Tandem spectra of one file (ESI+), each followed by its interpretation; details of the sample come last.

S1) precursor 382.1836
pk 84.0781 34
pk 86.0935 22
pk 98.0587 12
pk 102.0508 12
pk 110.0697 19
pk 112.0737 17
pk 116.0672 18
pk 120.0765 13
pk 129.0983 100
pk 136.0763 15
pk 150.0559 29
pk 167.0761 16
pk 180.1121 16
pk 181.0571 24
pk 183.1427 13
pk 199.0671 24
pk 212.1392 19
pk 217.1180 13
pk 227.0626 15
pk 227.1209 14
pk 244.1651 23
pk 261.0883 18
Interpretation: Small ions: 84.0781 C5H10N+. Formula: undetermined. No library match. It comes off at 2.8 min.

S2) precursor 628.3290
pk 86.0935 10
pk 136.0731 100
pk 137.0762 7
pk 185.0856 9
pk 193.0941 73
pk 194.0970 12
pk 201.1306 6 = C8H17N4O2+
pk 213.1235 6
pk 217.1320 6 = C13H17N2O+
pk 221.0904 32 = C11H13N2O3+
pk 229.1544 6
pk 249.1564 49
pk 250.1611 17
pk 277.1497 40
pk 278.1529 6
pk 295.1577 6 = C10H23N4O6+
pk 306.1889 8
pk 334.1745 44
pk 335.1745 10
pk 469.2466 8
pk 470.2391 7
pk 497.2426 7 = C31H33N2O4+
Interpretation: [M+H]+ of C32H45N5O8; a weak lead is CC(C)CC(NC(=O)C(Cc1ccc(O)cc1)NC(=O)CNC(=O)C(CC(C)C)NC(=O)C(N)Cc1ccc(O)cc1)C(=O)O or something close to it. Class: Polypeptides. It comes off at 4.0 min.
Structure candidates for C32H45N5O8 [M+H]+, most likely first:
- 0.41 CC(C)CC(NC(=O)C(Cc1ccc(O)cc1)NC(=O)CNC(=O)C(CC(C)C)NC(=O)C(N)Cc1ccc(O)cc1)C(=O)O
- 0.05 CCC(C)C(NC(=O)C(N)Cc1ccc(O)cc1)C(=O)NCC(=O)NC(Cc1ccc(O)cc1)C(=O)NC(CC(C)C)C(=O)O (in silico)
- 0.54 none of these

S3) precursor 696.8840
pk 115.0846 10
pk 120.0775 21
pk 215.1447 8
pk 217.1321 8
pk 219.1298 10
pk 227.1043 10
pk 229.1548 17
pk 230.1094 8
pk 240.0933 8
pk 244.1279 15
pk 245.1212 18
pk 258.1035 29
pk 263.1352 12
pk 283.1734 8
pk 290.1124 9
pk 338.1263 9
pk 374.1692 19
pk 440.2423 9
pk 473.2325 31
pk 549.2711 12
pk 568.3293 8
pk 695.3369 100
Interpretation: Small ions: 115.0846 C5H11N2O+. Formula: undetermined. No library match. It comes off at 4.0 min.

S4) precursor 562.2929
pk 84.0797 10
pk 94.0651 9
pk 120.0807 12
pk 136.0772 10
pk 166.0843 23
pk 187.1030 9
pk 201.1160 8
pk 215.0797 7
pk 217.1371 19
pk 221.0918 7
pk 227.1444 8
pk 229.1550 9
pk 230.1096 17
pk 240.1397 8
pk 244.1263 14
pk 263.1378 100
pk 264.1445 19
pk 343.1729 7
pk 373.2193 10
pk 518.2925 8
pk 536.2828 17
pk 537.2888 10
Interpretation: Small ions: 94.0651 C6H8N+, 84.0797 C5H10N+. Formula: undetermined. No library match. It comes off at 4.0 min.

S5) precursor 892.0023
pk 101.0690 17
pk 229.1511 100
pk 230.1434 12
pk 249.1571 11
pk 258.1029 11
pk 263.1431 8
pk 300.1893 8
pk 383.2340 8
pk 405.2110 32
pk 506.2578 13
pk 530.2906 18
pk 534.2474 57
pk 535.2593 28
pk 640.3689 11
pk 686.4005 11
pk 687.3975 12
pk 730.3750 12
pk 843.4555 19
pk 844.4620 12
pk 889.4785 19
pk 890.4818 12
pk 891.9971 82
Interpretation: Small ions: 101.0690 C4H9N2O+. Formula: undetermined. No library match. It comes off at 4.4 min.

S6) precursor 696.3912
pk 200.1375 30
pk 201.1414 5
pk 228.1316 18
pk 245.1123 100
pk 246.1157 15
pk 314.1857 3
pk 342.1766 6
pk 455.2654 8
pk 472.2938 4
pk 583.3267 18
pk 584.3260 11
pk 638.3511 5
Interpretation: Formula: undetermined. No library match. It comes off at 4.6 min.

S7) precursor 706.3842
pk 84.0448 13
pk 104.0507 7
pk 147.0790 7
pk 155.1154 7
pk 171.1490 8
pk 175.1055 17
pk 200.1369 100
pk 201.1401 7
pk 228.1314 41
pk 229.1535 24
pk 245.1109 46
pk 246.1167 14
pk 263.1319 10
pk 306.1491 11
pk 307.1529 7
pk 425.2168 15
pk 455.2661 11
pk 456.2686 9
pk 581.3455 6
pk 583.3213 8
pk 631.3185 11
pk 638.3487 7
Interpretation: Small ions: 84.0448 C4H6NO+. Formula: undetermined. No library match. It comes off at 4.6 min.

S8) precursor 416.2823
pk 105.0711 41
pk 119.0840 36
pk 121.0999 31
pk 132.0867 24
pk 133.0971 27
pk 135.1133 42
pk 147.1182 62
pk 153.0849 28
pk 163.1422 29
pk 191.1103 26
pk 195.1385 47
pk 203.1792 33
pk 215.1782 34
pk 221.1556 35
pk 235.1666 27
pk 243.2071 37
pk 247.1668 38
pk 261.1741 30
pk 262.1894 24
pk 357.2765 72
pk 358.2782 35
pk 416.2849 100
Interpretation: [M+Na]+ of C24H40O4; probably Hyodeoxycholic acid, CC(CCC(=O)O)C1CCC2C3CC(O)C4CC(O)CCC4(C)C3CCC12C or a near isomer. Class: Steroids and steroid derivatives. What was isolated is the M+1 isotope of that ion. It comes off at 6.3 min.

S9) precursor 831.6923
pk 80.9460 3
pk 86.0965 4 = C5H12N+
pk 123.0431 4 = C7H7O2+
pk 124.9962 5 = C4HN2O3+
pk 125.0592 4 = C7H9O2+
pk 137.0564 5
pk 163.0674 4
pk 181.0814 7
pk 184.0718 100
pk 185.0786 10 = C9H13O4+
pk 198.2161 3
pk 255.1196 3
pk 264.2700 16
pk 282.2755 3
pk 292.3030 4
pk 297.0958 3
pk 309.1502 4
pk 327.1325 4
pk 455.2236 5
pk 457.1866 3
pk 568.1492 3
pk 631.6295 4
Interpretation: Ion formula probably C47H96N2O7P+. It comes off at 9.2 min.

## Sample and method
Organism: Mus musculus
MS platform: maXis
Preparation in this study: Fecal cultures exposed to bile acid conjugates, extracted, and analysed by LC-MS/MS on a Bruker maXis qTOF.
Material: fecal culture
Method: LC-MS maXis
Dose: 5 uM
Treatment: Gly-conjugated bile acid
Study: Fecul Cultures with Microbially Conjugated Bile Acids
